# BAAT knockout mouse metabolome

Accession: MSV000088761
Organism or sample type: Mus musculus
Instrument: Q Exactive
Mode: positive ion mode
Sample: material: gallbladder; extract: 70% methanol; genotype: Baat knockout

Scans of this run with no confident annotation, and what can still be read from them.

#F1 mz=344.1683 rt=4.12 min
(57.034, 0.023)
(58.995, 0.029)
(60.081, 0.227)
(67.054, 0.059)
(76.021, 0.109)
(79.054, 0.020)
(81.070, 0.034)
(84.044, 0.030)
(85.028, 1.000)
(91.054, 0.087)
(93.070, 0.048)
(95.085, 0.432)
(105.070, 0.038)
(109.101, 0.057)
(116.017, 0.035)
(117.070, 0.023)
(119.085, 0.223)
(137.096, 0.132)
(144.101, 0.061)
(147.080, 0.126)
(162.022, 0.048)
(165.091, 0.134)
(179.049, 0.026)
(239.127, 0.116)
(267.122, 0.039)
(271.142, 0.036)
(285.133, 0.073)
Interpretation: Tentative formulas, best first: C20H26NO2S+ 0.09. Fragments with one fitting formula: 144.101 C7H14NO2+, 137.096 C9H13O+, 119.085 C9H11+, 109.101 C8H13+, 95.085 C7H11+, 91.054 C7H7+, 85.028 C4H5O2+, 67.054 C5H7+, 60.081 C3H10N+. Possible markers: 85.028 (the acylcarnitine marker).

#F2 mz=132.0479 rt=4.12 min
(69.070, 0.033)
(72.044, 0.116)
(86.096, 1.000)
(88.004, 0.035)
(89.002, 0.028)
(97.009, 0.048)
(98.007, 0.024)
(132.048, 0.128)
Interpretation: Fragments with one fitting formula: 72.044 C3H6NO+.

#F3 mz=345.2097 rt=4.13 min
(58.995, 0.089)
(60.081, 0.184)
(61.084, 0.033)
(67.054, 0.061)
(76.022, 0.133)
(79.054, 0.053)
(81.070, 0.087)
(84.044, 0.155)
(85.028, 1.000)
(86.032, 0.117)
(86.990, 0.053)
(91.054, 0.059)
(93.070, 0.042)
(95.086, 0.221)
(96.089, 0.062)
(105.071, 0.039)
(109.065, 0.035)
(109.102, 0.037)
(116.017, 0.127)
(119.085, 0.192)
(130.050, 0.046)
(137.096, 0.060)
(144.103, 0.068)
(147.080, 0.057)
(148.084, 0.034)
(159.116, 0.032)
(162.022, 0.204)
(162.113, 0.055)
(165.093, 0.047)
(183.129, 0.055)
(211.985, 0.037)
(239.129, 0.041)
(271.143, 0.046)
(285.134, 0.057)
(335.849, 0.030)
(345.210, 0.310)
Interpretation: A weak lead: CAR 10:2;O2, C17H29NO6, [M+H]+. What was isolated is the M+1 isotope of that ion.

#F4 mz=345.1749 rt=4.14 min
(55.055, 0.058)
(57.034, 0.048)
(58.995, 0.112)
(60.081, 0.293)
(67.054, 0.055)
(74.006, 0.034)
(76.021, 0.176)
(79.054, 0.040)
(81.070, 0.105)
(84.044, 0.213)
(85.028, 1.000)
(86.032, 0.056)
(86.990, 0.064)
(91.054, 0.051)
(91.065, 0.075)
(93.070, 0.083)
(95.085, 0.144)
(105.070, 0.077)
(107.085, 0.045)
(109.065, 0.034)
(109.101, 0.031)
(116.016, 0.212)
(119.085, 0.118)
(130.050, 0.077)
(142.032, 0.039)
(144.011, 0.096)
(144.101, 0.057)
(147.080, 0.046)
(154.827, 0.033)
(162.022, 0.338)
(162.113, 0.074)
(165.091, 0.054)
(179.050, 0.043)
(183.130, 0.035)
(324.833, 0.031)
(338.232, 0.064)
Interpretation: Fragments with one fitting formula: 162.113 C7H16NO3+, 144.101 C7H14NO2+, 130.050 C5H8NO3+, 119.085 C9H11+, 105.070 C8H9+, 95.085 C7H11+, 93.070 C7H9+, 91.054 C7H7+, 85.028 C4H5O2+, 84.044 C4H6NO+, 81.070 C6H9+, 67.054 C5H7+, 60.081 C3H10N+, 55.055 C4H7+. Possible markers: 85.028 (the acylcarnitine marker), 84.044 (glutamate or glutamine fragment).

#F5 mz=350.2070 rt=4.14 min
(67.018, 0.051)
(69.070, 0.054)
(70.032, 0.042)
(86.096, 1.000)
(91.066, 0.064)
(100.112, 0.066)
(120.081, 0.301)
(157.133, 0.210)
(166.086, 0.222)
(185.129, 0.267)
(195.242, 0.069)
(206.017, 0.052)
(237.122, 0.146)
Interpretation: Likely Ile-Ala-Phe, CCC(C)C(N)C(=O)NC(C)C(=O)NC(Cc1ccccc1)C(=O)O or a close isomer (C18H27N3O4, [M+H]+). Class: Polypeptides.
Annotated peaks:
  185.129: C9H17N2O2+
  166.086: C9H12NO2+
  157.133: C8H17N2O+
  120.081: C8H10N+
  100.112: C6H14N+
  86.096: C5H12N+
  69.070: C5H9+
  67.018: C4H3O+
Ranked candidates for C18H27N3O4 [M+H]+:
  Ile-Ala-Phe, CCC(C)C(N)C(=O)NC(C)C(=O)NC(Cc1ccccc1)C(=O)O, p=0.72
  Leu-Ala-Phe, CC(C)CC(N)C(=O)NC(C)C(=O)NC(Cc1ccccc1)C(=O)O, p=0.06
  something else, p=0.22

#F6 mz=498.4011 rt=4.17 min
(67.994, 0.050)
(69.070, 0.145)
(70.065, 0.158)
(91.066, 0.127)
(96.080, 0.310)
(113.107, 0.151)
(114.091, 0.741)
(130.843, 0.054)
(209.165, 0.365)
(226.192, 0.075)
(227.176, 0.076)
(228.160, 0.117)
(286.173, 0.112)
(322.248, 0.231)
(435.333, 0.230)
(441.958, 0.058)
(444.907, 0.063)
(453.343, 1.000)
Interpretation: Tentative formulas, best first: C26H52N5O4+ 0.51. If right, neutral C26H51N5O4, [M+H]+. If C26H52N5O4+: fragment formulas: 453.343 C24H45N4O4+, 435.333 C24H43N4O3+, 322.248 C18H32N3O2+, 228.160 C12H22NO3+, 227.176 C12H23N2O2+, 209.165 C12H21N2O+, 114.091 C6H12NO+, 113.107 C6H13N2+, 96.080 C6H10N+, 70.065 C4H8N+, 69.070 C5H9+. Precursor loses C2H7N to 453.343.

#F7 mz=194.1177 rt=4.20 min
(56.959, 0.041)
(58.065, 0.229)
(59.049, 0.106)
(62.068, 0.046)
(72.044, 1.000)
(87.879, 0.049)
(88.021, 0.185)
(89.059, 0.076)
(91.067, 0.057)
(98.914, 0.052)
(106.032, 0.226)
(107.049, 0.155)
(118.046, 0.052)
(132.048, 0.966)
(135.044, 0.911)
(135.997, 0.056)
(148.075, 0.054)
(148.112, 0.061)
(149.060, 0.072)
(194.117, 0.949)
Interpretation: Ion C11H16NO2+, likely [M+H]+ of C11H15NO2; structure open. A better scan would help confirm this.
Annotated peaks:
  194.117: precursor
  149.060: C9H9O2+
  148.112: C10H14N+
  148.075: C9H10NO+
  135.044: C8H7O2+
  107.049: C7H7O+
  72.044: C3H6NO+
  59.049: C3H7O+
  58.065: C3H8N+

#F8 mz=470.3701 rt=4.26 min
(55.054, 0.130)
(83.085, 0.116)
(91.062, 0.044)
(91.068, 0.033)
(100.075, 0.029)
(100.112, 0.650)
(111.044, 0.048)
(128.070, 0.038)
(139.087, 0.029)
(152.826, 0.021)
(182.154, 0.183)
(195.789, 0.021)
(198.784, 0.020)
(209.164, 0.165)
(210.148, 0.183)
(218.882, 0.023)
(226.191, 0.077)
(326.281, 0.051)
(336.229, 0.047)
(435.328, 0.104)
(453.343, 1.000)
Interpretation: [M+NH4]+ of C24H44N4O4; best candidate, uncertain: O=C1CCCCC(=O)NCCCCCCNC(=O)CCCCC(=O)NCCCCCCN1. Class: Lactams.
Annotated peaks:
  453.343: C24H45N4O4+
  326.281: C18H36N3O2+
  226.191: C12H24N3O+
  210.148: C12H20NO2+
  209.164: C12H21N2O+
  182.154: C11H20NO+
  111.044: C6H7O2+
  100.112: C6H14N+
  83.085: C6H11+
  55.054: C4H7+
Ranked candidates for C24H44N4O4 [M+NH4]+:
  O=C1CCCCC(=O)NCCCCCCNC(=O)CCCCC(=O)NCCCCCCN1, p=0.66
  something else, p=0.34

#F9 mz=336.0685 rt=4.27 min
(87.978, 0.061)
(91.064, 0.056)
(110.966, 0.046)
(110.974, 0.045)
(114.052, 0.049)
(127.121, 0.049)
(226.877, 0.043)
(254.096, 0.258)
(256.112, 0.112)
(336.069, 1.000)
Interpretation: Tentative composition C19H14NO3S+. A better scan would help confirm this.
Annotated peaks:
  336.069: precursor
  256.112: C19H14N+
  254.096: C19H12N+
Ranked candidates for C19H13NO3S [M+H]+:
  3-benzo[b]quinolizin-5-ium-11-ylbenzenesulfonic acid, O=S(=O)([O-])c1cccc(-c2c3ccccc3c[n+]3ccccc23)c1, p=0.24
  2-phenanthridin-6-ylbenzenesulfonic acid, O=S(=O)(O)c1ccccc1-c1nc2ccccc2c2ccccc12, p=0.08
  something else, p=0.68

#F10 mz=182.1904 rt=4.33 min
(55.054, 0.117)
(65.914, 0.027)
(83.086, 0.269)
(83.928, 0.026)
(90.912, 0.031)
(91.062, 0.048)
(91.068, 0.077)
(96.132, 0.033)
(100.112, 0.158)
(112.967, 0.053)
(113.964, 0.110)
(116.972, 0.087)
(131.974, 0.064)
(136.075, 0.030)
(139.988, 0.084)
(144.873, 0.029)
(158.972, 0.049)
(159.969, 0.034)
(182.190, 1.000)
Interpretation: Ion formula C12H24N+; adduct and structure open.

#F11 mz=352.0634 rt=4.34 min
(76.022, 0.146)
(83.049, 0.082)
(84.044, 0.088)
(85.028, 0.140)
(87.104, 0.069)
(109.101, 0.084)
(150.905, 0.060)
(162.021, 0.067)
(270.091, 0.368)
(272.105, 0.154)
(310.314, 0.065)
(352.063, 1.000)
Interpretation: Tentative composition C19H14NO4S+. A better scan would help confirm this.
Annotated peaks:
  352.063: precursor
  270.091: C19H12NO+
  85.028: C4H5O2+
  84.044: C4H6NO+
  83.049: C5H7O+
Ranked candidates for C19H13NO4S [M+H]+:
  2-(3-iminoxanthen-9-yl)benzenesulfonic acid, N=c1ccc2c(-c3ccccc3S(=O)(=O)O)c3ccccc3oc-2c1, p=0.16
  9-oxo-10-phenylacridine-1-sulfonic acid, O=c1c2ccccc2n(-c2ccccc2)c2cccc(S(=O)(=O)O)c12, p=0.05
  something else, p=0.79

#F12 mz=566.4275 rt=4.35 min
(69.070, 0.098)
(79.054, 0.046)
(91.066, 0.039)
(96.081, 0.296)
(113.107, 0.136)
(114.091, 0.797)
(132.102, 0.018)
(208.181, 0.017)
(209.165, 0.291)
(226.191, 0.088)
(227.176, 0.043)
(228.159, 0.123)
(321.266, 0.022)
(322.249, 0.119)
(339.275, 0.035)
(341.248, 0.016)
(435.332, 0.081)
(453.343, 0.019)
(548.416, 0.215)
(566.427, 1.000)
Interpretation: [M+H]+ of C30H55N5O5; best candidate, uncertain: O=C1CCCCCNC(=O)CCCCCNC(=O)CCCCCNC(=O)CCCCCNC(=O)CCCCCN1.
Annotated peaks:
  566.427: precursor
  548.416: C30H54N5O4+
  435.332: C24H43N4O3+
  339.275: C18H35N4O2+
  322.249: C18H32N3O2+
  228.159: C12H22NO3+
  227.176: C12H23N2O2+
  226.191: C12H24N3O+
  209.165: C12H21N2O+
  114.091: C6H12NO+
  113.107: C6H13N2+
  96.081: C6H10N+
  79.054: C6H7+
  69.070: C5H9+
Ranked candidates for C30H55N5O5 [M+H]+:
  O=C1CCCCCNC(=O)CCCCCNC(=O)CCCCCNC(=O)CCCCCNC(=O)CCCCCN1, p=0.57
  something else, p=0.43

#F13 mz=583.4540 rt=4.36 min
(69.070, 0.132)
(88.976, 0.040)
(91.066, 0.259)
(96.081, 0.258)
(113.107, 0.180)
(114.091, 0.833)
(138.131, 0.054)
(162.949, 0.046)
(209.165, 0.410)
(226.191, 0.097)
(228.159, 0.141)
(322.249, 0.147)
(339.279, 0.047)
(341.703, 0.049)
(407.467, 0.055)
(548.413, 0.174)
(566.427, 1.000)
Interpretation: Tentative composition C30H59N6O5+.
Annotated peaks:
  566.427: C30H56N5O5+
  322.249: C18H32N3O2+
  228.159: C12H22NO3+
  226.191: C12H24N3O+
  209.165: C12H21N2O+
  114.091: C6H12NO+
  113.107: C6H13N2+
  96.081: C6H10N+
  69.070: C5H9+
Ranked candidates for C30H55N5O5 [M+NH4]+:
  O=C1CCCCCNC(=O)CCCCCNC(=O)CCCCCNC(=O)CCCCCNC(=O)CCCCCN1, p=0.49
  something else, p=0.51

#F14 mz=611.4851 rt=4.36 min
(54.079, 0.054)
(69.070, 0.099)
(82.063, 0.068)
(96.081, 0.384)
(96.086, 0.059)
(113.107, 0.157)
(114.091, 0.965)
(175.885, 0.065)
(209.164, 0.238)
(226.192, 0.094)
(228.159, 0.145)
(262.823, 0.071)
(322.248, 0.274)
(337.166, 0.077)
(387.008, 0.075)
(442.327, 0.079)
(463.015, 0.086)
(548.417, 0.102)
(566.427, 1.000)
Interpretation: Tentative formulas, best first: C32H63N6O5+ 0.17. Precursor loses C2H7N to 566.427. Fragments with one fitting formula: 114.091 C6H12NO+, 113.107 C6H13N2+, 96.081 C6H10N+, 69.070 C5H9+.

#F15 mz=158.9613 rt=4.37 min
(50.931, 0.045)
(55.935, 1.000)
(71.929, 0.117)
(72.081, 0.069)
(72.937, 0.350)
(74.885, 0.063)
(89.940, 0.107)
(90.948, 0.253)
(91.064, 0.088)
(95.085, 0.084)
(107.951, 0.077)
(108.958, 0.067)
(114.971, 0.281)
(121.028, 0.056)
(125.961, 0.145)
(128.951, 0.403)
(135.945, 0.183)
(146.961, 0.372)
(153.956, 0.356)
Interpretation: Likely inorganic or metal-containing ion.

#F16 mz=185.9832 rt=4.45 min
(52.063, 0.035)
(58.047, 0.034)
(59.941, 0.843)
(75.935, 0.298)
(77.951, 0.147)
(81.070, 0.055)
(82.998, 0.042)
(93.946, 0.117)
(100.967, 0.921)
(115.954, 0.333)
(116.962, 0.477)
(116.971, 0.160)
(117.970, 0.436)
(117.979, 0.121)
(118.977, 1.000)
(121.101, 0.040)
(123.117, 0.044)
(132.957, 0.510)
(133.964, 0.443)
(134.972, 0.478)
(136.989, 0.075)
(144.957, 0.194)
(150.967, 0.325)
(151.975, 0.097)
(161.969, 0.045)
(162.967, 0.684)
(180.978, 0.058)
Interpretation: Likely inorganic or metal-containing ion.
